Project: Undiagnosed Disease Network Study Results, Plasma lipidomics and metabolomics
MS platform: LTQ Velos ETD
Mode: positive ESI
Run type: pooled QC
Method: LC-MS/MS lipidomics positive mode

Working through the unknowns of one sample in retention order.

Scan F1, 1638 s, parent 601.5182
peak_mz 91.054 | int 6 | annotation C7H7+; peak_mz 93.070 | int 18 | annotation C7H9+; peak_mz 95.085 | int 69 | annotation C7H11+; peak_mz 97.101 | int 21 | annotation C7H13+; peak_mz 105.070 | int 6 | annotation C8H9+; peak_mz 107.086 | int 18 | annotation C8H11+; peak_mz 109.101 | int 48 | annotation C8H13+; peak_mz 111.117 | int 11 | annotation C8H15+; peak_mz 119.086 | int 6 | annotation C9H11+; peak_mz 121.101 | int 37 | annotation C9H13+; peak_mz 123.117 | int 28 | annotation C9H15+; peak_mz 133.101 | int 11 | annotation C10H13+; peak_mz 135.117 | int 33 | annotation C10H15+; peak_mz 137.133 | int 13 | annotation C10H17+; peak_mz 147.117 | int 9 | annotation C11H15+; peak_mz 149.133 | int 20 | annotation C11H17+; peak_mz 151.148 | int 8 | annotation C11H19+; peak_mz 161.133 | int 11 | annotation C12H17+; peak_mz 163.148 | int 12 | annotation C12H19+; peak_mz 165.164 | int 5 | annotation C12H21+; peak_mz 175.148 | int 8 | annotation C13H19+; peak_mz 245.227 | int 8 | annotation C18H29+; peak_mz 247.243 | int 9 | annotation C18H31+; peak_mz 263.238 | int 25 | annotation C18H31O+; peak_mz 264.241 | int 5; peak_mz 265.253 | int 20 | annotation C18H33O+; peak_mz 545.493 | int 6 | annotation C36H65O3+ (loss of C3H4O); peak_mz 601.519 | int 100 | annotation precursor
Result: Best ion formula, uncertain: C39H69O4+. (p = 0.85)

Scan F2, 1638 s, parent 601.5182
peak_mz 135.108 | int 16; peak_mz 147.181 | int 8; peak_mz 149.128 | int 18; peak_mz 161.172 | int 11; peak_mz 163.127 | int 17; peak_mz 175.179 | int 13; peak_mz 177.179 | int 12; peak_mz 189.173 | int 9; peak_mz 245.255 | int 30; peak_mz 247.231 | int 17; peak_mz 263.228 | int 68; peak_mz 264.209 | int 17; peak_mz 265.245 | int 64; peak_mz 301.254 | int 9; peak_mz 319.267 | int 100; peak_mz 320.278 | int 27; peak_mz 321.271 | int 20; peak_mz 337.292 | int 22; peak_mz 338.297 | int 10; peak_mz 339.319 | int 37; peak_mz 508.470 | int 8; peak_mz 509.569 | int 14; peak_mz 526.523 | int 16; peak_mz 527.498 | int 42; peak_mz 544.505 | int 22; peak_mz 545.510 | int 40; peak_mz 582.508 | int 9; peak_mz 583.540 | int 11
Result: Best ion formula, uncertain: C39H69O4+. A better scan would help confirm this. Much of the strong signal is not assigned to this ion.

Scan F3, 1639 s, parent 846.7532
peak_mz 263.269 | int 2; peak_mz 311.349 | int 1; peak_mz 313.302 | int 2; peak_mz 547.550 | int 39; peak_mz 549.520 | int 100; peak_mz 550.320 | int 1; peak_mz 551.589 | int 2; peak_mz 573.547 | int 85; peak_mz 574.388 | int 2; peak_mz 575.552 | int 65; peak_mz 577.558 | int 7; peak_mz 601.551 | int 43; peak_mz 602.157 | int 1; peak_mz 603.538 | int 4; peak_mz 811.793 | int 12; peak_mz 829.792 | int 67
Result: Composition C53H100NO6+; not identified further. A better scan would help confirm this.

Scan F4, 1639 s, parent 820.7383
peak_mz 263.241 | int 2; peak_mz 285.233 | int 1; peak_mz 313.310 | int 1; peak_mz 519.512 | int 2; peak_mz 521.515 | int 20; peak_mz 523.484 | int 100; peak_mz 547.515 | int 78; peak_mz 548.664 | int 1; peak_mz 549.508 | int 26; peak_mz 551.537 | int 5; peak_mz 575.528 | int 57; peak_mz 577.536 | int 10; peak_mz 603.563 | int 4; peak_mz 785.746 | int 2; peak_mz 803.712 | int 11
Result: Best ion formula, uncertain: C51H98NO6+.

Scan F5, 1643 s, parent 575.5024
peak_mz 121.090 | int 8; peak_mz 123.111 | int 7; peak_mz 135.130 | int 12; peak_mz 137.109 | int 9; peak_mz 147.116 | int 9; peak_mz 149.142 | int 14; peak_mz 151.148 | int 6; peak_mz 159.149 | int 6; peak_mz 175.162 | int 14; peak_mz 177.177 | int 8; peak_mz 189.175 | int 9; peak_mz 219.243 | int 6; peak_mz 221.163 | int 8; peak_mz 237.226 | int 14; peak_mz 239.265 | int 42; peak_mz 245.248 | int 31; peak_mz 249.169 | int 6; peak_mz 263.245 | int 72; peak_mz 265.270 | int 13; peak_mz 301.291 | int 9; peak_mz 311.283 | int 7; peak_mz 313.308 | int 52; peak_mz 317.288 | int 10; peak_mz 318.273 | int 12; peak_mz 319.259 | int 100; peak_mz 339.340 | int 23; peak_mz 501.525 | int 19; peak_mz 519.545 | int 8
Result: Best ion formula, uncertain: C37H67O4+. A better scan would help confirm this. Much of the strong signal is not assigned to this ion.

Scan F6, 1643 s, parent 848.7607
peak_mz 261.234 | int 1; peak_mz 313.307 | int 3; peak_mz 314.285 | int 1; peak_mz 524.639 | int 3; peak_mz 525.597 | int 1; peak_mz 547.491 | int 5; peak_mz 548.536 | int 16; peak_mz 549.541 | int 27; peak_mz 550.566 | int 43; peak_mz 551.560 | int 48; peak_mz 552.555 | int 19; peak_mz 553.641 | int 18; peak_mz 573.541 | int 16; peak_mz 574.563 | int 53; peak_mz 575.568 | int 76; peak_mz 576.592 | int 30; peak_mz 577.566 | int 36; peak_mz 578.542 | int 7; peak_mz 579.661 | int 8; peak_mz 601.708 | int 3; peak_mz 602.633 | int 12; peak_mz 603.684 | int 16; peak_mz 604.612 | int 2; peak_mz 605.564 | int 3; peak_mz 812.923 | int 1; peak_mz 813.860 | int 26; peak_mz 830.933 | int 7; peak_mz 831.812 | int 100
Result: Best ion formula, uncertain: C53H100NO6+. What was isolated is the M+2 isotope of that ion.

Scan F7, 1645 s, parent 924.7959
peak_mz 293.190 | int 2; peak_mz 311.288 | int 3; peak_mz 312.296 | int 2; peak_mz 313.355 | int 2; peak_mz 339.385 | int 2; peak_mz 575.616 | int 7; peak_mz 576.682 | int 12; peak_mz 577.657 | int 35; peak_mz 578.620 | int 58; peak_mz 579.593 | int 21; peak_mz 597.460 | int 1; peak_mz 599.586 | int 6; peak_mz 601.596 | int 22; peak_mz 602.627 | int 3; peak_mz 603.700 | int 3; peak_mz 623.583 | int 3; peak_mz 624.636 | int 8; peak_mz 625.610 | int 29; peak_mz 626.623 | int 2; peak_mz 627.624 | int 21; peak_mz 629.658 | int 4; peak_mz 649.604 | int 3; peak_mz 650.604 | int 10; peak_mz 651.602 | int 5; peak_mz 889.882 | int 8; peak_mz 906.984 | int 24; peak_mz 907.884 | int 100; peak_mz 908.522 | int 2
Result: Best ion formula, uncertain: C59H106NO6+. A better scan would help confirm this.

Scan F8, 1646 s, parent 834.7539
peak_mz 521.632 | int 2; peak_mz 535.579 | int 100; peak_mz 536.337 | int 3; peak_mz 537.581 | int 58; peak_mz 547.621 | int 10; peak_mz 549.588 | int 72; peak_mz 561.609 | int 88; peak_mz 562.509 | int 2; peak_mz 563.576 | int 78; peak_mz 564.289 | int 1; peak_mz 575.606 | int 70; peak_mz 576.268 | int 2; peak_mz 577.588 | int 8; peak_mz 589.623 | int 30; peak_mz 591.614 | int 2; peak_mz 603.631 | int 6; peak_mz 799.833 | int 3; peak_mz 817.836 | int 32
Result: Best ion formula, uncertain: C52H100NO6+. A better scan would help confirm this.

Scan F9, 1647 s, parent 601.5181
peak_mz 91.054 | int 6 | annotation C7H7+; peak_mz 93.070 | int 19 | annotation C7H9+; peak_mz 95.085 | int 66 | annotation C7H11+; peak_mz 97.101 | int 19 | annotation C7H13+; peak_mz 105.070 | int 6 | annotation C8H9+; peak_mz 107.086 | int 19 | annotation C8H11+; peak_mz 109.101 | int 42 | annotation C8H13+; peak_mz 111.117 | int 9 | annotation C8H15+; peak_mz 119.086 | int 8 | annotation C9H11+; peak_mz 121.101 | int 35 | annotation C9H13+; peak_mz 123.117 | int 25 | annotation C9H15+; peak_mz 133.101 | int 11 | annotation C10H13+; peak_mz 135.117 | int 31 | annotation C10H15+; peak_mz 137.133 | int 12 | annotation C10H17+; peak_mz 147.117 | int 9 | annotation C11H15+; peak_mz 149.133 | int 19 | annotation C11H17+; peak_mz 151.148 | int 8 | annotation C11H19+; peak_mz 161.133 | int 10 | annotation C12H17+; peak_mz 163.148 | int 13 | annotation C12H19+; peak_mz 165.164 | int 5 | annotation C12H21+; peak_mz 175.148 | int 10 | annotation C13H19+; peak_mz 177.164 | int 5 | annotation C13H21+; peak_mz 189.164 | int 4 | annotation C14H21+; peak_mz 245.227 | int 8 | annotation C18H29+; peak_mz 247.243 | int 8 | annotation C18H31+; peak_mz 263.238 | int 20 | annotation C18H31O+; peak_mz 265.253 | int 15 | annotation C18H33O+; peak_mz 601.519 | int 100 | annotation precursor
Result: Best ion formula, uncertain: C39H69O4+. (p = 0.85)

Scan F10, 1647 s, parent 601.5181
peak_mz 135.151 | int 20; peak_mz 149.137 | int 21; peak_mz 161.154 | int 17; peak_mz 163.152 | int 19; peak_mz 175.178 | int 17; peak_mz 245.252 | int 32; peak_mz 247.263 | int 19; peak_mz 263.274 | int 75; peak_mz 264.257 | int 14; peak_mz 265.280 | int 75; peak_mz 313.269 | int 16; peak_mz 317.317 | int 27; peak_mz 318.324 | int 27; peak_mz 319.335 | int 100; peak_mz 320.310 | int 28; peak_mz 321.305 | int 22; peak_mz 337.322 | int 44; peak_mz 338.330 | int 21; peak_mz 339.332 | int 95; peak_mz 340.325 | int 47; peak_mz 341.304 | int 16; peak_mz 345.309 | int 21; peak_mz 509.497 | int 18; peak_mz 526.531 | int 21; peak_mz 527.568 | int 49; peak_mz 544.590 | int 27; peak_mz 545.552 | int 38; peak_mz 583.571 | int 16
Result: Best ion formula, uncertain: C39H69O4+. A better scan would help confirm this. Much of the strong signal is not assigned to this ion.

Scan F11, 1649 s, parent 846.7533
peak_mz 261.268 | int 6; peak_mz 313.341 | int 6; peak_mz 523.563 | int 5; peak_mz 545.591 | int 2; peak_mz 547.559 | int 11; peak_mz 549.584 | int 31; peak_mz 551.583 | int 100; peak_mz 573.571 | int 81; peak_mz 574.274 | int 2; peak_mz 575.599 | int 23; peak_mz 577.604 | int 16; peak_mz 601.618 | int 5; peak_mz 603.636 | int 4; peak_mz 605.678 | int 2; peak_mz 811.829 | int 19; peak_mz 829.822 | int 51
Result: Best ion formula, uncertain: C53H100NO6+. A better scan would help confirm this.

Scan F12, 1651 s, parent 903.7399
peak_mz 571.509 | int 10 | annotation C38H67O3+; peak_mz 575.560 | int 3; peak_mz 597.544 | int 34 | annotation C37H73O5+; peak_mz 598.606 | int 3; peak_mz 599.565 | int 20; peak_mz 601.582 | int 7; peak_mz 602.573 | int 3; peak_mz 603.625 | int 8; peak_mz 604.609 | int 3; peak_mz 605.671 | int 2; peak_mz 619.566 | int 22; peak_mz 621.560 | int 100; peak_mz 622.596 | int 6; peak_mz 623.590 | int 83; peak_mz 624.569 | int 6; peak_mz 625.588 | int 60 | annotation C41H78NaO2+; peak_mz 626.598 | int 5; peak_mz 646.623 | int 3; peak_mz 647.609 | int 58 | annotation C44H80NaO+; peak_mz 648.557 | int 4; peak_mz 649.593 | int 9; peak_mz 675.572 | int 3; peak_mz 885.869 | int 12; peak_mz 886.829 | int 4
Result: Likely formula C57H100O6 ([M+Na]+, ion C57H100NaO6+). Class: Glycerolipids. A better scan would help confirm this. (p = 0.88)

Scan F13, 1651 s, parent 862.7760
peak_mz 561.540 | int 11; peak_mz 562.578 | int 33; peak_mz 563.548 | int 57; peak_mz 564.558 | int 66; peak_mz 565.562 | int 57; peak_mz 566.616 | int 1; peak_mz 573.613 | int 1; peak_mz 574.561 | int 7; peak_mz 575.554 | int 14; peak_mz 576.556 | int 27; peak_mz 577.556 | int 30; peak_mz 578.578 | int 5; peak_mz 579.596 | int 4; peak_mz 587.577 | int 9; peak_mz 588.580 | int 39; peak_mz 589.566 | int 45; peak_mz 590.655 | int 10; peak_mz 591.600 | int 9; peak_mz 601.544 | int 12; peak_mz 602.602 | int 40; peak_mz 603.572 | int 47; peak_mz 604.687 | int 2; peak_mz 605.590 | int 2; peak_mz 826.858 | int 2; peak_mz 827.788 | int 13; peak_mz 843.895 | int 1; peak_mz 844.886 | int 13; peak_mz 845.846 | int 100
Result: Composition C54H102NO6+; not identified further. What was isolated is the M+2 isotope of that ion.

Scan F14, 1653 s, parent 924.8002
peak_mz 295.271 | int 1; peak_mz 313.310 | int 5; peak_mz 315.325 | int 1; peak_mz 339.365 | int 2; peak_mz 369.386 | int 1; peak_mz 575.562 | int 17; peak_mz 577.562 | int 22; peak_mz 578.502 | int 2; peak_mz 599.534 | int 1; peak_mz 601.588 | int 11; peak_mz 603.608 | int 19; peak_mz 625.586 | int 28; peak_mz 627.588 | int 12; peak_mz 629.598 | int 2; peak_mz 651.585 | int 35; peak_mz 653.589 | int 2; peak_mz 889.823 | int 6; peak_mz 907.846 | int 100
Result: Best ion formula, uncertain: C59H106NO6+.

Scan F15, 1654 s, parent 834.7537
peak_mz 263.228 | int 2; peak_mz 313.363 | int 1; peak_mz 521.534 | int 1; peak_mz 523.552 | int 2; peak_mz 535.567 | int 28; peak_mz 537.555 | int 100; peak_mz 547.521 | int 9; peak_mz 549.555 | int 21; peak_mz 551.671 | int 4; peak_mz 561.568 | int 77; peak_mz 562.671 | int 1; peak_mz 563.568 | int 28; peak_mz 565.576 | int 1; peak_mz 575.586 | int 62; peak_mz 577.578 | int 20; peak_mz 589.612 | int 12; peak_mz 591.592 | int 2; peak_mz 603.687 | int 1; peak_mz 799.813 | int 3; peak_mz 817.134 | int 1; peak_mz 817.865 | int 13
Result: Composition C52H100NO6+; not identified further. A better scan would help confirm this.

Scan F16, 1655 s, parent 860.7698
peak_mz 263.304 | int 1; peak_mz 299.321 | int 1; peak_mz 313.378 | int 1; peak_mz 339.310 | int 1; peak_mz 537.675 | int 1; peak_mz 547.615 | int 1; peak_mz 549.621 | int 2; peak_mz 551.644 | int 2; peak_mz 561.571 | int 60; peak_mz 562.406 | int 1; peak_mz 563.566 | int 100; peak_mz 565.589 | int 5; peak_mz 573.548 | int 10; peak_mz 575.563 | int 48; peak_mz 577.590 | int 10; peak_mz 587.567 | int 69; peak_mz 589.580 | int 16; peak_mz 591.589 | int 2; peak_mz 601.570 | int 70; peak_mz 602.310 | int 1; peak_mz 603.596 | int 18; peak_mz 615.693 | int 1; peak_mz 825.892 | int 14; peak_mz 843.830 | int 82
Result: Composition C54H102NO6+; not identified further. A better scan would help confirm this.

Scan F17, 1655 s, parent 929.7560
peak_mz 353.301 | int 3; peak_mz 577.722 | int 3; peak_mz 597.591 | int 12; peak_mz 599.614 | int 28 | annotation C42H79O+; peak_mz 600.609 | int 2; peak_mz 603.658 | int 3; peak_mz 623.615 | int 10 | annotation C44H79O+; peak_mz 625.633 | int 37; peak_mz 626.586 | int 4; peak_mz 647.630 | int 100 | annotation C41H84NaO3+; peak_mz 648.567 | int 11; peak_mz 649.623 | int 16 | annotation C44H82NaO+; peak_mz 651.629 | int 5; peak_mz 673.642 | int 65; peak_mz 674.594 | int 6; peak_mz 911.943 | int 6; peak_mz 912.994 | int 2
Result: Best ion formula, uncertain: C59H102NaO6+.

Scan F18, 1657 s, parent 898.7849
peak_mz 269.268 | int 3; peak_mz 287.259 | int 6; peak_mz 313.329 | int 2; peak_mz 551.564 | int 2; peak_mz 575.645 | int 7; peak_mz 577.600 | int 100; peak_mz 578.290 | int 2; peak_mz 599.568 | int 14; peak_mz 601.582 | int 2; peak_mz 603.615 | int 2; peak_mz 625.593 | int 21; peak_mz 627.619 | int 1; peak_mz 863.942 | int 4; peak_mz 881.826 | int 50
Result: Composition C57H104NO6+; not identified further. A better scan would help confirm this.

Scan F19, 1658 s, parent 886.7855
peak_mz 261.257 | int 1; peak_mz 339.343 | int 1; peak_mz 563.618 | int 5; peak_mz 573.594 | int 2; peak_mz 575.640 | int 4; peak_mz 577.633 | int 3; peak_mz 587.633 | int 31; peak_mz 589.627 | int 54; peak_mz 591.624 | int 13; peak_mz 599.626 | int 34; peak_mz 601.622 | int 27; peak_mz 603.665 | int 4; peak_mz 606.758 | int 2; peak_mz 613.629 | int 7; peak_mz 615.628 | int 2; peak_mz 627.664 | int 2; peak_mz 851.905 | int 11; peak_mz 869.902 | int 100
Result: Best ion formula, uncertain: C56H104NO6+.
